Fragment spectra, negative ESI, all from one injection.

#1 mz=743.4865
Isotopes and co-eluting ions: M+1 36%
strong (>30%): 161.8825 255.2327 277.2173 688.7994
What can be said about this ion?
Ion C40H72O10P-, likely [M-H]- of C40H73O10P; structure open. Class: Glycerophospholipids. Estimated probability 0.82. Eluted at 6.1 min. Energy setting: 25.
Assigned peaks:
  255.2327: C16H31O2-
  277.2173: C18H29O2-

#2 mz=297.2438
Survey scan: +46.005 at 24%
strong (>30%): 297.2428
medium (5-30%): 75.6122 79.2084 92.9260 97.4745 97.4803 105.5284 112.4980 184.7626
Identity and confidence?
Ion formula C18H33O3-; adduct and structure open. A better scan would help confirm this. Some main peaks are unassigned, so the spectrum may be mixed. Eluted at 6.1 min. Energy setting: 25.

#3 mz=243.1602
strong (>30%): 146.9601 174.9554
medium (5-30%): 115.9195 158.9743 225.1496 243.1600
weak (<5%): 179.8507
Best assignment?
Best ion formula, uncertain: C13H23O4-. Some main peaks are unassigned, so the spectrum may be mixed. The spectrum may be mixed. Eluted at 6.1 min. Energy setting: 25.

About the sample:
MS platform: Thermo Q Exactive Orbitrap
Study design: Targeted lipidomics of RCC4 clear cell renal carcinoma cells comparing STBD1 knockdown with control shRNA cells. The study asks how STBD1 affects lipid composition and lipid droplet metabolism. Runs were acquired in positive and negative ion mode, with pooled QC runs.
Sample: run type: pooled QC; method: negative ion mode; material: Renal cancer cells (RCC4); chromatography: Reversed phase; ACQUITY UPLC CSH C18 (150 x 2.1mm,1.7um)
Study: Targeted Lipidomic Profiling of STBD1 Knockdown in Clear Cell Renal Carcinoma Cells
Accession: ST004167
